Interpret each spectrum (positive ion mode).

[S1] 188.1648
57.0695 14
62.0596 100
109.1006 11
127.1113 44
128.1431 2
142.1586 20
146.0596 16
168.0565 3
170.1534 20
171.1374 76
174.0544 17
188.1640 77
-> [M+H]+ of C10H21NO2; best candidate, uncertain: NAE 8:0, CCCCCCCC(=O)NCCO. Estimated probability 0.53. RT = 5.7 min.
Peaks:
57.0695: C4H9+
62.0596: C2H8NO+
109.1006: C8H13+ (C2H9NO2 lost)
127.1113: C8H15O+ (C2H7NO lost)
142.1586: C9H20N+ (CH2O2 lost)
170.1534: C10H20NO+ (H2O lost)
171.1374: C10H19O2+ (NH3 lost)
188.1640: C10H22NO2+ (precursor)
Possible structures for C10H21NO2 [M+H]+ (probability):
NAE 8:0, CCCCCCCC(=O)NCCO, p=0.53
2-aminoethyl octanoate, CCCCCCCC(=O)OCCN (in silico), p=0.03
other, p=0.44

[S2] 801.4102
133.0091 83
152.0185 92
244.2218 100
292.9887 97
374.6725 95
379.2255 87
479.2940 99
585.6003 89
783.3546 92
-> The ion is C34H66NaO19+. This ion alone may not settle the call. RT = 5.8 min

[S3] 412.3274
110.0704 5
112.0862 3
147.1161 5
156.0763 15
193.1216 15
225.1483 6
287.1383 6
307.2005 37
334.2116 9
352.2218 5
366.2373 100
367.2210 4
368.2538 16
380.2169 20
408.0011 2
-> Best ion formula, uncertain: C20H46NO7+. This scan alone may not settle the call. RT = 5.8 min

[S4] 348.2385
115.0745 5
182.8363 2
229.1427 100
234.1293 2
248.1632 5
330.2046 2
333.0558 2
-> Ion C17H34NO6+, likely [M+NH4]+ of C17H30O6; structure open. Estimated probability 0.87. RT = 5.8 min.
Peaks:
115.0745: C6H11O2+
229.1427: C12H21O4+
248.1632: C15H22NO2+
Possible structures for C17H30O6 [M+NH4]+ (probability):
(3-butanoyloxy-2-pentanoyloxypropyl) pentanoate, CCCCC(=O)OCC(COC(=O)CCC)OC(=O)CCCC, p=0.18
(2-butanoyloxy-3-pentanoyloxypropyl) pentanoate, CCCCC(=O)OCC(COC(=O)CCCC)OC(=O)CCC, p=0.04
other, p=0.78

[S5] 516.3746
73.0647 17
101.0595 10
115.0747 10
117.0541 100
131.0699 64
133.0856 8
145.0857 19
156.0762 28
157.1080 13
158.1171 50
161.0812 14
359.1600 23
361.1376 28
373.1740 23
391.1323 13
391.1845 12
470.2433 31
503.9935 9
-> The ion is C24H54NO10+. This scan alone may not settle the call. Estimated probability 0.93. RT = 5.9 min.
Peaks:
73.0647: C4H9O+
101.0595: C5H9O2+
115.0747: C6H11O2+
117.0541: C5H9O3+
131.0699: C6H11O3+
133.0856: C6H13O3+
145.0857: C7H13O3+
158.1171: C8H16NO2+

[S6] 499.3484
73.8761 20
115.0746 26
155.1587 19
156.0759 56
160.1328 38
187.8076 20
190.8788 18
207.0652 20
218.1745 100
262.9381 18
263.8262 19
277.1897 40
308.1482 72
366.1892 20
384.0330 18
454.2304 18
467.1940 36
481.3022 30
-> The ion is C24H51O10+. This scan alone may not settle the call. RT = 5.9 min

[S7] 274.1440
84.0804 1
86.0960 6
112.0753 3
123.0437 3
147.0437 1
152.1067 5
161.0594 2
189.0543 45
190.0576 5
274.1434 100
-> [M+H]+ of C16H19NO3; best candidate, uncertain: O=C(C=CC=Cc1ccc(O)c(O)c1)N1CCCCC1. Estimated probability 0.66. RT = 6.0 min.
Peaks:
86.0960: C5H12N+
112.0753: C6H10NO+
123.0437: C7H7O2+
152.1067: C9H14NO+
161.0594: C10H9O2+
189.0543: C11H9O3+ (C5H11N lost)
274.1434: C16H20NO3+ (precursor)
Possible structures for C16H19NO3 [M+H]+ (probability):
O=C(C=CC=Cc1ccc(O)c(O)c1)N1CCCCC1, p=0.66
other, p=0.34

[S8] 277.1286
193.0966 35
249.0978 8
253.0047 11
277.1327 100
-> Best ion formula, uncertain: C12H21O7+. This scan alone may not settle the call. RT = 6.0 min

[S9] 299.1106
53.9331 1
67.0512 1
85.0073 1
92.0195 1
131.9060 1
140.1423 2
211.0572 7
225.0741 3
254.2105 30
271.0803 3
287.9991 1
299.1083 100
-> Best ion formula, uncertain: C12H20NaO7+. This scan alone may not settle the call. RT = 6.0 min

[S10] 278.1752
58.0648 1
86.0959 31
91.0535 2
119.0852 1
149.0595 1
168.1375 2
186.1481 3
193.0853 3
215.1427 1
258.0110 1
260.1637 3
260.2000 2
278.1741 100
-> Likely O=C(CCCCc1ccc(O)c(O)c1)N1CCCCC1 (C16H23NO3, [M+H]+). Estimated probability 0.77. RT = 6.1 min.
Peaks:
86.0959: C5H12N+
91.0535: C7H7+ benzyl/tropylium
168.1375: C10H18NO+
186.1481: C10H20NO2+ (C6H4O lost)
193.0853: C11H13O3+ (C5H11N lost)
260.1637: C16H22NO2+ (H2O lost)
278.1741: C16H24NO3+ (precursor)
Possible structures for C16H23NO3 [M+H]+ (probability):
O=C(CCCCc1ccc(O)c(O)c1)N1CCCCC1, p=0.77
other, p=0.23

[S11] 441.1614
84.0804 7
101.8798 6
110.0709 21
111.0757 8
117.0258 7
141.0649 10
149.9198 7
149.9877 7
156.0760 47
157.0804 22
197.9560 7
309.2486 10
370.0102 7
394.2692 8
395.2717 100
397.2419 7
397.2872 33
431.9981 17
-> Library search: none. No confident formula. Low-mass fragments fit 156.0760 C6H10N3O2+, 141.0649 C6H9N2O2+, 110.0709 C5H8N3+, 84.0804 C5H10N+. Commonly read as 110.0709 (histidine immonium), though other structures fit. RT = 6.1 min

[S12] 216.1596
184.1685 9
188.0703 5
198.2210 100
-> The ion is C11H22NO3+. This scan alone may not settle the call. RT = 6.2 min

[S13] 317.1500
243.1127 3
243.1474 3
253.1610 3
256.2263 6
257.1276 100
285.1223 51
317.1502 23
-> Ion C17H21N2O4+, likely [M+H]+ of C17H20N2O4; structure open. Estimated probability 0.80. RT = 6.2 min.
Peaks:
257.1276: C15H17N2O2+ (C2H4O2 lost)
285.1223: C16H17N2O3+ (CH4O lost)
317.1502: C17H21N2O4+ (precursor)

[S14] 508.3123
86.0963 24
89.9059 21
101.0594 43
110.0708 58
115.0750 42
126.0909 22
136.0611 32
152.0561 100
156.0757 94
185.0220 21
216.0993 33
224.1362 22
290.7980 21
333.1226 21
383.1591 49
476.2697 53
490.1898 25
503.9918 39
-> The ion is C24H46NO10+. This scan alone may not settle the call. RT = 6.2 min

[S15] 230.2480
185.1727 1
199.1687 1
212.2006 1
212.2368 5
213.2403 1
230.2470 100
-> Ion C14H32NO+, likely [M+H]+ of C14H31NO; structure open. Estimated probability 0.88. RT = 6.3 min.
Peaks:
212.2368: C14H30N+ (H2O lost)
230.2470: C14H32NO+ (precursor)
Possible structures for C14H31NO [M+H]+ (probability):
12-(dimethylamino)dodecan-6-ol, CCCCCC(O)CCCCCCN(C)C, p=0.08
12-(dimethylamino)dodecan-2-ol, CC(O)CCCCCCCCCCN(C)C, p=0.05
1-(dimethylamino)dodecan-2-ol, CCCCCCCCCCC(O)CN(C)C, p=0.04
other, p=0.83

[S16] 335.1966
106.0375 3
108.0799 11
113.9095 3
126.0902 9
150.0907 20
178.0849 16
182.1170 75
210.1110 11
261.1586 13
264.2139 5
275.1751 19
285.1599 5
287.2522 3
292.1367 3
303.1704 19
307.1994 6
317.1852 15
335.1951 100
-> Ion C18H27N2O4+, likely [M+H]+ of C18H26N2O4; structure open. Estimated probability 0.83. RT = 6.3 min.
Peaks:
108.0799: C7H10N+
126.0902: C7H12NO+
150.0907: C9H12NO+
178.0849: C10H12NO2+
182.1170: C10H16NO2+
210.1110: C11H16NO3+
261.1586: C15H21N2O2+ (C3H6O2 lost)
275.1751: C16H23N2O2+ (C2H4O2 lost)
307.1994: C17H27N2O3+ (CO lost)
317.1852: C18H25N2O3+ (H2O lost)
335.1951: C18H27N2O4+ (precursor)

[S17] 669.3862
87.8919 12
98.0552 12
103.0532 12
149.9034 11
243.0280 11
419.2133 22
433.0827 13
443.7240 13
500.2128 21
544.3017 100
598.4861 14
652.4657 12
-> Best ion formula, uncertain: C36H53N4O8+. This scan alone may not settle the call. Estimated probability 0.82. RT = 6.3 min.
Peaks:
103.0532: C8H7+
243.0280: C13H7O5+
500.2128: C26H32N2O8+•
544.3017: C31H44O8+•

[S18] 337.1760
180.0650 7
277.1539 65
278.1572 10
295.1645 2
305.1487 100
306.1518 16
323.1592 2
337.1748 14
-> Best ion formula, uncertain: C17H25N2O5+. Estimated probability 0.77. RT = 6.4 min.
Peaks:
180.0650: C9H10NO3+
277.1539: C15H21N2O3+ (C2H4O2 lost)
305.1487: C16H21N2O4+ (CH4O lost)
337.1748: C17H25N2O5+ (precursor)

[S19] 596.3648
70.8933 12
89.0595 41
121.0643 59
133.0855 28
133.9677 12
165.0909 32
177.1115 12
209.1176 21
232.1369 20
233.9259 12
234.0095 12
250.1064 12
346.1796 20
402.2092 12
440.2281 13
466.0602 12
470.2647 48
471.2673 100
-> Best ion formula, uncertain: C28H54NO12+. RT = 6.4 min

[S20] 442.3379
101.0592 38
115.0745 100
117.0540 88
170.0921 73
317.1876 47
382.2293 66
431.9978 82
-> The ion is C21H48NO8+. This scan alone may not settle the call. RT = 6.4 min

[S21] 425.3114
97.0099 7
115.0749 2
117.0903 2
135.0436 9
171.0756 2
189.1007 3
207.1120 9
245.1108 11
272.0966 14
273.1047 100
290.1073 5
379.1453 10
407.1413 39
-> Best ion formula, uncertain: C21H45O8+. This scan alone may not settle the call. RT = 6.5 min

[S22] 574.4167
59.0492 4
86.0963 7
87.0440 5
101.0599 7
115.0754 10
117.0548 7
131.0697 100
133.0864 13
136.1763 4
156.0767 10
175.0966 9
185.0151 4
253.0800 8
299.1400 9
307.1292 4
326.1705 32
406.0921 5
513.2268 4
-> Ion C27H60NO11+, likely [M+NH4]+ of C27H56O11; structure open. This scan alone may not settle the call. Estimated probability 0.89. RT = 6.5 min.
Peaks:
59.0492: C3H7O+
87.0440: C4H7O2+
101.0599: C5H9O2+
115.0754: C6H11O2+
117.0548: C5H9O3+
131.0697: C6H11O3+
175.0966: C8H15O4+

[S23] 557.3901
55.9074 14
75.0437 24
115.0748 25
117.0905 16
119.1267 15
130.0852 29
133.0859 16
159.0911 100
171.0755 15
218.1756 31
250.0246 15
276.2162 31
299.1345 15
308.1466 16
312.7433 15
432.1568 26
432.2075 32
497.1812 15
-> The ion is C27H57O11+. This scan alone may not settle the call. RT = 6.5 min

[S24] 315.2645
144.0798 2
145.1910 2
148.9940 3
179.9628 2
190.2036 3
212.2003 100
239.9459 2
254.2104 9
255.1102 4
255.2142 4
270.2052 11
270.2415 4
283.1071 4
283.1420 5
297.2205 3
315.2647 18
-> Best ion formula, uncertain: C17H35N2O3+. Estimated probability 0.77. RT = 6.6 min.
Peaks:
212.2003: C13H26NO+
254.2104: C15H28NO2+ (C2H7NO lost)
270.2052: C15H28NO3+ (C2H7N lost)
270.2415: C16H32NO2+ (CH3NO lost)
315.2647: C17H35N2O3+ (precursor)

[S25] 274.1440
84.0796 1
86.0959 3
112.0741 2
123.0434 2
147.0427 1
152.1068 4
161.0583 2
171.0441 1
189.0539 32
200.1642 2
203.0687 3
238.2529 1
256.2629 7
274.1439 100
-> [M+H]+ of C16H19NO3; best candidate, uncertain: O=C(C=CC=Cc1ccc(O)c(O)c1)N1CCCCC1. Estimated probability 0.63. RT = 6.6 min.
Peaks:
86.0959: C5H12N+
123.0434: C7H7O2+
152.1068: C9H14NO+
161.0583: C10H9O2+
189.0539: C11H9O3+ (C5H11N lost)
203.0687: C12H11O3+ (C4H9N lost)
274.1439: C16H20NO3+ (precursor)
Possible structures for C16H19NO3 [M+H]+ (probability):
O=C(C=CC=Cc1ccc(O)c(O)c1)N1CCCCC1, p=0.63
other, p=0.37

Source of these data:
Source given for the study: environmental samples
Instrument: LTQ Orbitrap Elite
Method: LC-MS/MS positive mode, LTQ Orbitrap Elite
Latitude and longitude as deposited: 32.55 N, 117.08 W
Site: Tijuana River
Setting: river water (Tijuana River)
Material: seawater or river water
Extract: PPL solid-phase extraction
Title: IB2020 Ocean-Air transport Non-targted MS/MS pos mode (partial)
